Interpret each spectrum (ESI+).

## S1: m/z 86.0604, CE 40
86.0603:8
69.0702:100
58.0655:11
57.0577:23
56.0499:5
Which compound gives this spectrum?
Composition C4H8NO+; not identified further. This scan alone may not settle the call. The spectrum may be mixed. RT 386 s.

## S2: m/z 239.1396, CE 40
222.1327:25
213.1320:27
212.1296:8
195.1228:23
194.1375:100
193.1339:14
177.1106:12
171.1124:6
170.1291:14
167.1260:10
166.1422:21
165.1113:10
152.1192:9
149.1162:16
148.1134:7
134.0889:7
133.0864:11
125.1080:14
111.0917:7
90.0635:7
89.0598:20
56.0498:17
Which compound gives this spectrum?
Tentative composition C12H19N2O3+. The call may need more than this one scan. Some main peaks are unassigned, so the spectrum may be mixed. RT 387 s.

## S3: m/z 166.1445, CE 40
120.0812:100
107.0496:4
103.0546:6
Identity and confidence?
Not annotated. The spectrum may be mixed. RT 387 s.

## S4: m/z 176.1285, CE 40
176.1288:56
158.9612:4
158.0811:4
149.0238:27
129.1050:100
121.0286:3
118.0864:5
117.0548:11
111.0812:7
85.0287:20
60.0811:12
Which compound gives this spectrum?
Tentative composition C8H18NO3+. Some main peaks are unassigned, so the spectrum may be mixed. The spectrum may be mixed. RT 388 s.

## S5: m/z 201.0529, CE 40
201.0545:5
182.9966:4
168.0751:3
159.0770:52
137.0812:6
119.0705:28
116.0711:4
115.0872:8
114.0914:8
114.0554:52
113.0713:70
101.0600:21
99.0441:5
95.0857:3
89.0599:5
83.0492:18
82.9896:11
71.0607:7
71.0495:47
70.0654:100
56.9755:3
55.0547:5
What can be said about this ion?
Low-mass fragments fit 137.0812 C5H13O4+, 119.0705 C5H11O3+, 114.0554 C5H8NO2+, 113.0713 C5H9N2O+, 89.0599 C4H9O2+, 83.0492 C5H7O+, 71.0607 C3H7N2+, 71.0495 C4H7O+, 70.0654 C4H8N+, 55.0547 C4H7+. RT 388 s.

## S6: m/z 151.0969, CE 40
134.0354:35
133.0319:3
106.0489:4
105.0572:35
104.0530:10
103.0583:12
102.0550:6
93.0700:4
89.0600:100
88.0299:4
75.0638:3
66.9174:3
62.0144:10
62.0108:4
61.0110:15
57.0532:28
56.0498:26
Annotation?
[M+H]+ of C6H14O4; best candidate, uncertain: Triethylene glycol, OCCOCCOCCO. RT 389 s.

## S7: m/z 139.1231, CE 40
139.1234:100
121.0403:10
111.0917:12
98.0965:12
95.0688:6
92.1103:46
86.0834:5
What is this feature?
Composition C8H15N2+; not identified further. The spectrum may be mixed. RT 389 s.

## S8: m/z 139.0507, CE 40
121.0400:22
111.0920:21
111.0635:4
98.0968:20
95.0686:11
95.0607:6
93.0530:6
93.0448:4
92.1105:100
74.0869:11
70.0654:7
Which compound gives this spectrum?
Low-mass fragments fit 95.0607 C5H7N2+. The spectrum may be mixed. RT 389 s.

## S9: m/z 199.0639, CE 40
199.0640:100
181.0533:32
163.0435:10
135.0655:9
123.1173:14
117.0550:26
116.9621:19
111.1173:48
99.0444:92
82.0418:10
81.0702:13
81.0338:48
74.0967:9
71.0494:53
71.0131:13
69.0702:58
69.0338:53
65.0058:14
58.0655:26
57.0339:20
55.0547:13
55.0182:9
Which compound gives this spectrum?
Losses from the precursor: H2O to 181.0533, 2 H2O to 163.0435. Low-mass fragments fit 135.0655 C5H11O4+, 81.0702 C6H9+, 81.0338 C5H5O+, 71.0494 C4H7O+, 69.0702 C5H9+, 69.0338 C4H5O+, 58.0655 C3H8N+, 57.0339 C3H5O+, 55.0547 C4H7+, 55.0182 C3H3O+. RT 389 s.

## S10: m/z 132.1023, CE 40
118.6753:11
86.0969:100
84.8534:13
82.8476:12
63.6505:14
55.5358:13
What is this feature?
C6H14NO2+; most likely C6H13NO2 as [M+H]+. No structure assigned. Class: Carboxylic acids and derivatives. This scan alone may not settle the call. Estimated probability 0.73. RT 389 s.
Annotated peaks: 86.0969 C5H12N+ loss of CH2O2
Candidates for C6H13NO2 [M+H]+, with the chance of each: Isoleucine, CCC(C)C(N)C(=O)O 0.30; Leucine, CC(C)CC(N)C(=O)O 0.11; Norleucine, CCCCC(N)C(=O)O 0.03; not listed 0.56

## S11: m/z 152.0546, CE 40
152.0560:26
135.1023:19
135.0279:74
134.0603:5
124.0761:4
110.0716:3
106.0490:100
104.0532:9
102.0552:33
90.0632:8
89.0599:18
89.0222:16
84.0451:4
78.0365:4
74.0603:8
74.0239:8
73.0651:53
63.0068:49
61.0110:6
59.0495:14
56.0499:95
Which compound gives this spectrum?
Losses from the precursor: NH3 to 135.0279, CH2O2 to 106.0490. Low-mass fragments fit 102.0552 C4H8NO2+, 89.0599 C4H9O2+, 74.0603 C3H8NO+, 74.0239 C2H4NO2+, 73.0651 C4H9O+. The spectrum may be mixed. RT 390 s.

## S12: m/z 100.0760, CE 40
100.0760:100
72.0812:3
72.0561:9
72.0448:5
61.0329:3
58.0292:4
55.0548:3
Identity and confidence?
C5H10NO+; most likely C5H9NO as [M+H]+. No structure assigned. Estimated probability 0.74. The spectrum may be mixed. RT 390 s.
Annotated peaks: 100.0760 C5H10NO+ (precursor); 72.0812 C4H10N+ loss of CO; 72.0448 C3H6NO+ loss of C2H4; 58.0292 C2H4NO+ loss of C3H6; 55.0548 C4H7+ loss of CH3NO
Candidates for C5H9NO [M+H]+, with the chance of each: 1-Formylpyrrolidine, O=CN1CCCC1 0.44; alpha-Valerolactam, CCCC1NC1=O 0.16; 3-propan-2-ylaziridin-2-one, CC(C)C1NC1=O 0.10; N-(2-methylcyclopropyl)formamide, CC1CC1NC=O 0.04; not listed 0.26

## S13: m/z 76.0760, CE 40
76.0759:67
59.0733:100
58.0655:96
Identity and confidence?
Best structure, with high confidence: Trimethylamine N-oxide, C[N+](C)(C)[O-] (C3H9NO, [M+H]+). Class: Organonitrogen compounds. Estimated probability 0.90. RT 390 s.
Annotated peaks: 76.0759 C3H10NO+ (precursor); 58.0655 C3H8N+ loss of H2O
Candidates for C3H9NO [M+H]+, with the chance of each: Trimethylamine N-oxide, C[N+](C)(C)[O-] 0.90; not listed 0.10

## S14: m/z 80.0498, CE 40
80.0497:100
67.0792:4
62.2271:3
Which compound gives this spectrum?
Composition C5H6N+; not identified further. This scan alone may not settle the call. RT 390 s.

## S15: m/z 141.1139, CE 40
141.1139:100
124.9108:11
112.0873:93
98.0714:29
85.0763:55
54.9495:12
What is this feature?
Tentatively Methenamine, C1N2CN3CN1CN(C2)C3 or a related isomer (C6H12N4, [M+H]+). Estimated probability 0.62. RT 391 s.
Annotated peaks: 141.1139 C6H13N4+ (precursor); 112.0873 C5H10N3+ loss of CH3N; 98.0714 C4H8N3+ loss of C2H5N; 85.0763 C4H9N2+ loss of C2H4N2
Candidates for C6H12N4 [M+H]+, with the chance of each: Methenamine, C1N2CN3CN1CN(C2)C3 0.48; 1,3,5,7-tetrazatricyclo[5.1.1.13,5]decane, C1N2CN1CN1CN(C1)C2 0.30; 1,3,5-triazatricyclo[3.3.1.03,7]nonan-7-amine, NC12CN3CN(CN1C3)C2 0.04; not listed 0.18

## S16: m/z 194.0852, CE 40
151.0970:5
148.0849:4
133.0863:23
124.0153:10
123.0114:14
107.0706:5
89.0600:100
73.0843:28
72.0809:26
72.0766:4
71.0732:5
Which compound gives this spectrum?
Tentative composition C7H16NO3S+. Estimated probability 0.73. RT 391 s.
Annotated peaks: 133.0863 C6H13O3+ loss of CH3NS; 123.0114 C3H7O3S+ loss of C4H9N; 107.0706 C4H11O3+ loss of C3H5NS; 89.0600 C4H9O2+; 72.0809 C4H10N+

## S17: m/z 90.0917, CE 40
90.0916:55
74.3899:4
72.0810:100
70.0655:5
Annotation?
Composition C4H12NO+; not identified further. Class: Organonitrogen compounds. May be an in-source fragment. Estimated probability 1.00. RT 391 s.
Annotated peaks: 90.0916 C4H12NO+ (precursor); 72.0810 C4H10N+ loss of H2O

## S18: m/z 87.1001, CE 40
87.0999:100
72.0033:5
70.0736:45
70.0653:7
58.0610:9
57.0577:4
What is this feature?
Tentative composition C5H12N+. The selected precursor is its M+1 isotope peak. RT 392 s.

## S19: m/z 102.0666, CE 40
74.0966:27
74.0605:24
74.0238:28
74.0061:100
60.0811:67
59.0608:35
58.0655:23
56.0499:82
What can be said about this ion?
Tentative composition C3H8N3O+. This scan alone may not settle the call. The spectrum may be mixed. RT 393 s.

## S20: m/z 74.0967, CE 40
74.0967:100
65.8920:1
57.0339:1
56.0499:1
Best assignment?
Composition C4H12N+; not identified further. RT 394 s.

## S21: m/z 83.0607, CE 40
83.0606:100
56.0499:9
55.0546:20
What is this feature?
Composition C4H7N2+; not identified further. May be an in-source fragment. RT 394 s.

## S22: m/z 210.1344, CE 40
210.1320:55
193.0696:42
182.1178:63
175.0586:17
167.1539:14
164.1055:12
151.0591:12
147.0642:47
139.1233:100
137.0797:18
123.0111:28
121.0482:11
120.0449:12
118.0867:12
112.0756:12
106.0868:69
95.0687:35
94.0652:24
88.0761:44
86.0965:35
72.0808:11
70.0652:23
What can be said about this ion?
Tentative composition C8H20NO5+. The call may need more than this one scan. The spectrum may be mixed. RT 394 s.

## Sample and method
Mass spectrometer: Thermo Q Exactive HF-X Orbitrap
Sample: method: positive ion data-dependent MS/MS; run type: pooled QC; chromatography: HILIC; SeQuant ZIC- pHILIC (150 x 2.1mm,5um); material: Blood (serum)
Dataset: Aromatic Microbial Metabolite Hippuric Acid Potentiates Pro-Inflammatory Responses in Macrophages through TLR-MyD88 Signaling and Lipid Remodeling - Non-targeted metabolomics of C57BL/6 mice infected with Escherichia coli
